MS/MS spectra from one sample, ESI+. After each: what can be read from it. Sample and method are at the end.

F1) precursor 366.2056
173.130  100 <C8H17N2O2+>
86.098  34 <C5H12N+>
120.082  21 <C8H10N+>
128.108  19 <C7H14NO+>
174.133  13
166.087  8 <C9H12NO2+>
244.159  6
105.034  5 <C7H5O+>
181.052  5
215.023  5
87.057  5 <C3H7N2O+>
201.124  5 <C9H17N2O3+>
136.078  4
163.075  4
167.072  4
349.163  4
299.087  3
151.043  3
149.064  3
129.106  3
258.148  3
147.116  3
Best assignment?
Best ion formula, uncertain: C18H28N3O5+. A better scan would help confirm this. (p = 0.69). Observed at 202 s.
Ranked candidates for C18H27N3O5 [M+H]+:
Ser-Leu-Phe, CC(C)CC(NC(=O)C(N)CO)C(=O)NC(Cc1ccccc1)C(=O)O (13%)
Ser-Ile-Phe, CCC(C)C(NC(=O)C(N)CO)C(=O)NC(Cc1ccccc1)C(=O)O (3%)
something else (84%)

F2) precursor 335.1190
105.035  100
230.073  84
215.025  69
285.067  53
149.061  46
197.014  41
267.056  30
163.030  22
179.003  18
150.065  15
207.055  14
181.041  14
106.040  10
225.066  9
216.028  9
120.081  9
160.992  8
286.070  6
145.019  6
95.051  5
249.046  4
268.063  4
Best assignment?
Precursor loses C5H8 to 267.056. Candidate ion formulas, none certain: C15H19N4O3S+ 0.12. Observed at 225 s.

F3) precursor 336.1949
143.119  100 <C7H15N2O+>
86.098  77 <C5H12N+>
120.082  73 <C8H10N+>
166.088  23 <C9H12NO2+>
144.121  8
121.085  6
149.061  4 <C9H9O2+>
105.035  3
87.101  3
215.026  3
103.055  2
150.064  2
131.050  2
171.113  2
Which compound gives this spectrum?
Likely formula C17H25N3O4 ([M+H]+, ion C17H26N3O4+). (p = 1.00). Observed at 202 s.
Ranked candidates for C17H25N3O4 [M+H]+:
Gly-Leu-Phe, CC(C)CC(NC(=O)CN)C(=O)NC(Cc1ccccc1)C(=O)O (30%)
Leu-Gly-Phe, CC(C)CC(N)C(=O)NCC(=O)NC(Cc1ccccc1)C(=O)O (17%)
something else (53%)

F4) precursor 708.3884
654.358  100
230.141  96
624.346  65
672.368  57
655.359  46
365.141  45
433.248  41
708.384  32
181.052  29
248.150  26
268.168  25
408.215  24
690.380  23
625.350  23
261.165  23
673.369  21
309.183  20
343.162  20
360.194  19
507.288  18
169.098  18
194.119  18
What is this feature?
Precursor loses H2O to 690.380, 2 H2O to 672.368, 3 H2O to 654.358. Candidate ion formulas, none certain: C37H59NO10P+ 0.43. Observed at 218 s.

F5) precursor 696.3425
159.093  100 <C10H11N2+>
351.137  70
368.164  55
171.114  37 <C8H15N2O2+>
329.185  36
228.137  31
311.174  30
696.342  26 <precursor>
260.142  22
497.255  21
487.270  20
288.137  19
327.148  18
143.119  18 <C7H15N2O+>
352.141  16
515.266  15
284.166  12
160.096  12
469.259  12
369.167  11
301.190  11
230.116  11
What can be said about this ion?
Tentatively CC(NC(=O)C(N)C(C)C)C(=O)NCC(=O)NC(C(=O)NC(Cc1c[nH]c2ccccc12)C(=O)NC(Cc1ccc(O)cc1)C(=O)O)C(C)O or a related isomer (C34H45N7O9, [M+H]+). Likely class: Polypeptides. (p = 0.52). Observed at 199 s.
Ranked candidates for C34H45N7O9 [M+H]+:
CC(NC(=O)C(N)C(C)C)C(=O)NCC(=O)NC(C(=O)NC(Cc1c[nH]c2ccccc12)C(=O)NC(Cc1ccc(O)cc1)C(=O)O)C(C)O (41%)
something else (59%)

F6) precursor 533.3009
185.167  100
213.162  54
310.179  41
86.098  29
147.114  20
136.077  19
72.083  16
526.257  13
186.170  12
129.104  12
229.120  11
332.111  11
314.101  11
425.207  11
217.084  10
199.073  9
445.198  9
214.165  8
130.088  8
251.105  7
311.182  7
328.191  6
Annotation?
By mass alone: 86.098 C5H12N+, 72.083 C4H10N+. Possible markers: 86.098 (leucine or isoleucine immonium). Observed at 198 s.

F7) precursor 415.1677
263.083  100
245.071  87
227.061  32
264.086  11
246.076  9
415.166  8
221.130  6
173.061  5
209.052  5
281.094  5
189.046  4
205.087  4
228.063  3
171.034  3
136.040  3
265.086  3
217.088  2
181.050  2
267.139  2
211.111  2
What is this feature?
Best ion formula, uncertain: C30H23O2+. Possibly formed in the source. Some main peaks are unassigned, so the spectrum may be mixed. Observed at 212 s.

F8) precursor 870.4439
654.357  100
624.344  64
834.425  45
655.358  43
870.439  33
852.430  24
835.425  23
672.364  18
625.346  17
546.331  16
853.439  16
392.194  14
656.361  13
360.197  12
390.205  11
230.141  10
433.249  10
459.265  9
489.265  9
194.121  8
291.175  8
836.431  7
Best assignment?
Precursor loses H2O to 852.430, 2 H2O to 834.425. Observed at 215 s.

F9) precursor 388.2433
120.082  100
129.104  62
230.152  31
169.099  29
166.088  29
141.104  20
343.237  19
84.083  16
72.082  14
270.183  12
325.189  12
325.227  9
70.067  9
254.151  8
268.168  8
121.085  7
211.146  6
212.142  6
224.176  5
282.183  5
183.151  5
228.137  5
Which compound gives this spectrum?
By mass alone: 84.083 C5H10N+, 72.082 C4H10N+. Possible markers: 84.083 (lysine or pipecolate immonium). Observed at 209 s.

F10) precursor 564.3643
209.156  100 <C13H21O2+>
143.120  99
227.166  90 <C13H23O3+>
127.113  65 <C8H15O+>
166.088  56 <C9H12NO2+>
171.115  48
249.115  47 <C14H17O4+>
267.161  41 <C15H23O4+>
337.109  38
151.113  35 <C10H15O+>
109.102  33 <C8H13+>
191.145  25 <C13H19O+>
133.089  23
336.194  20
169.124  19 <C10H17O2+>
321.134  19
120.083  18
86.099  17
167.145  16 <C11H19O+>
173.131  15
301.138  15
149.133  14 <C11H17+>
Annotation?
Best ion formula, uncertain: C24H54NO13+. A better scan would help confirm this. (p = 0.77). Observed at 200 s.

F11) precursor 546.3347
169.099  100 <C8H13N2O2+>
268.168  45
282.184  42
211.146  36 <C11H19N2O2+>
433.249  33
141.104  30 <C7H13N2O+>
265.157  22
546.334  21 <precursor>
183.151  18 <C10H19N2O+>
381.254  14
353.258  12
171.115  11 <C8H15N2O2+>
143.119  10 <C7H15N2O+>
70.067  9 <C4H8N+>
170.102  9
166.088  9 <C9H12NO2+>
434.252  9
240.173  8
337.108  8
269.171  8
86.098  7 <C5H12N+>
283.186  6
Which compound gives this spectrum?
Tentatively CCC(C)C(N)C(=O)N1CCCC1C(=O)NC(C)C(=O)NC(C(=O)NC(Cc1ccccc1)C(=O)O)C(C)C or a related isomer (C28H43N5O6, [M+H]+). Likely class: Polypeptides. A better scan would help confirm this. (p = 0.51). Observed at 220 s.
Ranked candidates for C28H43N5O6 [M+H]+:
CCC(C)C(N)C(=O)N1CCCC1C(=O)NC(C)C(=O)NC(C(=O)NC(Cc1ccccc1)C(=O)O)C(C)C (33%)
CC(C)CC(N)C(=O)N1CCCC1C(=O)NC(C)C(=O)NC(C(=O)NC(Cc1ccccc1)C(=O)O)C(C)C (in silico) (3%)
something else (64%)

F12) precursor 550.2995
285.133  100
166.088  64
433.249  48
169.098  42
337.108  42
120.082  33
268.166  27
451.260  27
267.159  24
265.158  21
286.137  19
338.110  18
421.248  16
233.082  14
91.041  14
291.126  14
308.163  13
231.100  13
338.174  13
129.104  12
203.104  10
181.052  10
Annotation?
By mass alone: 129.104 C6H13N2O+. Observed at 206 s.

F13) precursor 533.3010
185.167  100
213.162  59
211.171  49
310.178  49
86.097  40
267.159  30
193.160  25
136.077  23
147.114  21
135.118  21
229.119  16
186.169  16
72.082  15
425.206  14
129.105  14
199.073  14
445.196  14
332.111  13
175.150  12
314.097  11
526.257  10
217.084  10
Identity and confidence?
By mass alone: 86.097 C5H12N+, 72.082 C4H10N+. Possible markers: 86.097 (leucine or isoleucine immonium). Observed at 200 s.

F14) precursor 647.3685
385.175  100
201.125  65 <C9H17N2O3+>
403.187  60 <C16H27N4O8+>
86.098  58 <C5H12N+>
173.130  55 <C8H17N2O2+>
316.153  54
203.068  43
498.262  26
337.109  24
245.189  20
386.179  18
175.073  17
298.142  13
288.158  13
516.273  12
332.222  12
183.116  11 <C14H15+>
367.164  10
488.277  10
404.191  10
470.266  9
202.128  8
Annotation?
Tentatively CCC(C)C(NC(=O)C(CC(=O)O)NC(=O)C(N)CO)C(=O)NC(CO)C(=O)NC(CC(C)C)C(=O)NC(CC(C)C)C(=O)O or a related isomer (C28H50N6O11, [M+H]+). (p = 0.51). Observed at 221 s.

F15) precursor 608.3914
133.087  100 <C6H13O3+>
267.159  86 <C15H23O4+>
89.061  51 <C4H9O2+>
177.114  44 <C8H17O4+>
591.365  25 <C26H55O14+>
268.162  12
221.140  11 <C10H21O5+>
365.138  11
608.393  10 <precursor>
134.091  7
592.370  7
175.100  6
178.117  5
265.166  5 <C12H25O6+>
309.196  5
131.072  5 <C6H11O3+>
87.046  5
366.142  4
367.177  3
136.076  3
547.341  2
591.302  2
What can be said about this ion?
[M+NH4]+ of C26H54O14; best candidate, uncertain: HO-PEG13-OH, OCCOCCOCCOCCOCCOCCOCCOCCOCCOCCOCCOCCOCCO. Likely class: Organooxygen compounds. (p = 0.62). Observed at 203 s.
Ranked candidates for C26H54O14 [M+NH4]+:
HO-PEG13-OH, OCCOCCOCCOCCOCCOCCOCCOCCOCCOCCOCCOCCOCCO (62%)
something else (38%)

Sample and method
Organism or sample type: Homo sapiens
Instrument: maXis
Preparation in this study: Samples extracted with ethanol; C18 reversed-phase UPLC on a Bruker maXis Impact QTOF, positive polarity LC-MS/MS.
Method: C18 RP-UPLC maXis Impact positive mode
Clinical group: healthy late preterm infant
Material: oral cavity swab
Keywords: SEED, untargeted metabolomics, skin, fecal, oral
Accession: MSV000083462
